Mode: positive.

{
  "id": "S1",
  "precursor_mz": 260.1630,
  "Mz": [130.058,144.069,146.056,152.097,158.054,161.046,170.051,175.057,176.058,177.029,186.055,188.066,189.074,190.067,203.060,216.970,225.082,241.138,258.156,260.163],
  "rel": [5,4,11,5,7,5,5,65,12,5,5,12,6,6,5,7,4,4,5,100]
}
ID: Best ion formula, uncertain: C16H22NO2+. Elutes at 5.1 min.

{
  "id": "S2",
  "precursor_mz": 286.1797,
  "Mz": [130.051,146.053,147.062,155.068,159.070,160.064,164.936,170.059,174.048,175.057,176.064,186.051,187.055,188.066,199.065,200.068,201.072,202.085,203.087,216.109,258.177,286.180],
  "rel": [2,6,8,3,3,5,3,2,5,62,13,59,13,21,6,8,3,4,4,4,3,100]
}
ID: Best ion formula, uncertain: C18H24NO2+. A better scan would help confirm this. Some main peaks are unassigned, so the spectrum may be mixed. Elutes at 5.1 min.

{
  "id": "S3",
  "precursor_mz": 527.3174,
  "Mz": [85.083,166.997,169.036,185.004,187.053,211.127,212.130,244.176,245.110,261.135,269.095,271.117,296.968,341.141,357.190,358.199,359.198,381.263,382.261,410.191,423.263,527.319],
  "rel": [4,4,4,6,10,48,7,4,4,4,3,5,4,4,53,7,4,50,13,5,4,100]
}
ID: Likely Rha-C10-C10, CCCCCCCC(CC(=O)O)OC(=O)CC(CCCCCCC)OC1OC(C)C(O)C(O)C1O or a close isomer (C26H48O9, [M+Na]+). Elutes at 5.1 min.
Peaks: 423.263 C20H39O9+; 261.135 C12H21O6+; 185.004 C5H6NaO6+; 169.036 C4H9O7+
Possible structures for C26H48O9 [M+Na]+ (probability): Rha-C10-C10, CCCCCCCC(CC(=O)O)OC(=O)CC(CCCCCCC)OC1OC(C)C(O)C(O)C1O 77%; other 23%

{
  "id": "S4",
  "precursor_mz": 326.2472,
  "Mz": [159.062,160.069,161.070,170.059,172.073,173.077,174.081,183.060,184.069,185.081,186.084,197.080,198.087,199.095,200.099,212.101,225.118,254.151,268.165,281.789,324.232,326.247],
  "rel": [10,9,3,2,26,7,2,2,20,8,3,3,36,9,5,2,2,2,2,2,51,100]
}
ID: Best ion formula, uncertain: C22H32NO+. A better scan would help confirm this. Elutes at 5.1 min.

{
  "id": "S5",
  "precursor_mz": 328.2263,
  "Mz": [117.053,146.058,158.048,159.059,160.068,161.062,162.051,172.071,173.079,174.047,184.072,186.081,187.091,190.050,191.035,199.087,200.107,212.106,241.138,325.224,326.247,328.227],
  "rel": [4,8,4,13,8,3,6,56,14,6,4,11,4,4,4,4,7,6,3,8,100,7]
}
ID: Best ion formula, uncertain: C21H30NO2+. A better scan would help confirm this. Some main peaks are unassigned, so the spectrum may be mixed. Elutes at 5.1 min.

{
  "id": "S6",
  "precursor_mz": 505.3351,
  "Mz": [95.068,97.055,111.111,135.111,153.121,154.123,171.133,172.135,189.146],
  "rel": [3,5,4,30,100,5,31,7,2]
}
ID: Best ion formula, uncertain: C26H49O9+. A better scan would help confirm this. Some main peaks are unassigned, so the spectrum may be mixed. Elutes at 5.1 min.

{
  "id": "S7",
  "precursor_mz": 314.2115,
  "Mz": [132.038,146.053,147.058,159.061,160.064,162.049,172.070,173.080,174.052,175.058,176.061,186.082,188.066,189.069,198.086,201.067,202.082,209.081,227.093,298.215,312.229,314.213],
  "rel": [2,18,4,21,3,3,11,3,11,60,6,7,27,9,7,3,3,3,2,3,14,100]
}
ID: Best ion formula, uncertain: C20H28NO2+. Some main peaks are unassigned, so the spectrum may be mixed. Elutes at 5.0 min.

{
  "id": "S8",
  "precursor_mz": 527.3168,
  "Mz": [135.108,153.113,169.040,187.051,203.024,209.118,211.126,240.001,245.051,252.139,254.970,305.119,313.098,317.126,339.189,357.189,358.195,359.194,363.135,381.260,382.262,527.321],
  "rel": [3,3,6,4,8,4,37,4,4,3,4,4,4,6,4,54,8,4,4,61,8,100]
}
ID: Likely Rha-C10-C10, CCCCCCCC(CC(=O)O)OC(=O)CC(CCCCCCC)OC1OC(C)C(O)C(O)C1O or a close isomer (C26H48O9, [M+Na]+). Likely class: Fatty Acyls. Elutes at 5.1 min.
Peaks: 527.321 precursor; 381.260 C20H38NaO5+; 317.126 C14H21O8+; 305.119 C11H22NaO8+; 209.118 C12H17O3+
Possible structures for C26H48O9 [M+Na]+ (probability): Rha-C10-C10, CCCCCCCC(CC(=O)O)OC(=O)CC(CCCCCCC)OC1OC(C)C(O)C(O)C1O 75%; other 25%

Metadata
Source: Pseudomonas aeruginosa
Instrument: microTOF LC
Study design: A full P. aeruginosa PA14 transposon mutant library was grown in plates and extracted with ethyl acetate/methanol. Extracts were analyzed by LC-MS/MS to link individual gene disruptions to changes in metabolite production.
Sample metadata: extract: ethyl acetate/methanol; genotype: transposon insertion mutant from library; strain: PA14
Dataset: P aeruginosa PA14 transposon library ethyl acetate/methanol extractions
